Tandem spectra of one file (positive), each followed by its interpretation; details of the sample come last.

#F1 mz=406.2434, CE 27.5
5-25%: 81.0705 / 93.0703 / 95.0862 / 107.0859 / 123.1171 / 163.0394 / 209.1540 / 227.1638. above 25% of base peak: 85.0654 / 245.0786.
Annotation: Likely formula C19H32O8 ([M+NH4]+, ion C19H36NO8+).
Annotated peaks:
  m/z 209.1540 C13H21O2+
  m/z 163.0394 C9H7O3+
  m/z 123.1171 C9H15+
  m/z 107.0859 C8H11+
  m/z 95.0862 C7H11+
  m/z 93.0703 C7H9+
  m/z 85.0654 C5H9O+
  m/z 81.0705 C6H9+

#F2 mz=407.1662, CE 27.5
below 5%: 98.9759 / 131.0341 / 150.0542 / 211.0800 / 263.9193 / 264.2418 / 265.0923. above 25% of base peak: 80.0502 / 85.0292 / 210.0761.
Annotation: Tentative composition C16H27N2O10+.
Annotated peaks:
  m/z 210.0761 C10H12NO4+
  m/z 131.0341 C5H7O4+
  m/z 85.0292 C4H5O2+
  m/z 80.0502 C5H6N+

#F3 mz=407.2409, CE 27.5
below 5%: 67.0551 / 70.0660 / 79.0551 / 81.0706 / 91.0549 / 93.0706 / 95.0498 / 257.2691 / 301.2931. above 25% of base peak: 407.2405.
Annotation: Fragments with one fitting formula: 95.0498 C6H7O+, 93.0706 C7H9+, 91.0549 C7H7+, 81.0706 C6H9+.

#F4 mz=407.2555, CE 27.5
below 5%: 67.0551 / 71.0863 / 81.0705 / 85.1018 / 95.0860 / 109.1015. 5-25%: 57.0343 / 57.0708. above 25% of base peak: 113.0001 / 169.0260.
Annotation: Likely formula C20H39O6P ([M+H]+, ion C20H40O6P+).
Annotated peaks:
  m/z 169.0260 C4H10O5P+
  m/z 113.0001 CH6O4P+
  m/z 95.0860 C7H11+
  m/z 71.0863 C5H11+
  m/z 57.0708 C4H9+
  m/z 57.0343 C3H5O+
Chance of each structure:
  CCCCCCCCCCCCCCCC(=O)OCC1COP(=O)(OC)O1 as [M+H]+ (in silico): 0.16
  CCCCCCCCCCCCCCCC(=O)OCC(O)COP(=O)(O)OC as [M+H-H2O]+: 0.09
  not listed: 0.75

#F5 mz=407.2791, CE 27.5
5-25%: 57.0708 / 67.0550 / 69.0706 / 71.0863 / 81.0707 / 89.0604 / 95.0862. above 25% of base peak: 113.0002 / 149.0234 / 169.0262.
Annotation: Fragments with one fitting formula: 95.0862 C7H11+, 89.0604 C4H9O2+, 69.0706 C5H9+.

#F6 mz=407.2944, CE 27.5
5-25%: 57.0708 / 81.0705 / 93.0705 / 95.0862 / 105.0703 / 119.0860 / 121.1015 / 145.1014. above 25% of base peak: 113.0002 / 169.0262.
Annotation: Fragments with one fitting formula: 145.1014 C11H13+, 121.1015 C9H13+, 119.0860 C9H11+, 105.0703 C8H9+, 95.0862 C7H11+, 93.0705 C7H9+, 81.0705 C6H9+.

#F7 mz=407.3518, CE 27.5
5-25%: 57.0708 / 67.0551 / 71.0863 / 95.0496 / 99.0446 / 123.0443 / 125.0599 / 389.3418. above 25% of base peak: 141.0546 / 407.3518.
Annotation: Likely formula C26H46O3 ([M+H]+, ion C26H47O3+).
Annotated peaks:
  m/z 407.3518 precursor
  m/z 389.3418 C26H45O2+
  m/z 141.0546 C7H9O3+
  m/z 125.0599 C7H9O2+
  m/z 123.0443 C7H7O2+
  m/z 99.0446 C5H7O2+
  m/z 95.0496 C6H7O+
  m/z 71.0863 C5H11+
  m/z 67.0551 C5H7+
  m/z 57.0708 C4H9+
Chance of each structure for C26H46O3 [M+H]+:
  2-heptadecyl-4-hydroxy-2,3,4,6,7,8-hexahydrochromen-5-one, CCCCCCCCCCCCCCCCCC1CC(O)C2=C(CCCC2=O)O1: 0.11
  CC(C)CCCC(C)CCCC(C)CCCC1(C)CCC2=C(CCC(O)C2=O)O1 (in silico): 0.07
  3-henicos-1-enyloxane-2,6-dione, CCCCCCCCCCCCCCCCCCCC=CC1CCC(=O)OC1=O: 0.03
  not listed: 0.79

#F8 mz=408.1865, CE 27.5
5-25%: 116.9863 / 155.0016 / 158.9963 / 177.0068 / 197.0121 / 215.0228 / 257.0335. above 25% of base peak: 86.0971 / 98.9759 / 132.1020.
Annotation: Likely formula C17H29NO10 ([M+H]+, ion C17H30NO10+).
Annotated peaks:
  m/z 132.1020 C6H14NO2+
  m/z 86.0971 C5H12N+

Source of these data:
Source given for the study: Lygodium japonicum
Instrument: Q Exactive
Project: Reference metabolome of Lygodium japonicum, several tissues, redundant spectra removed
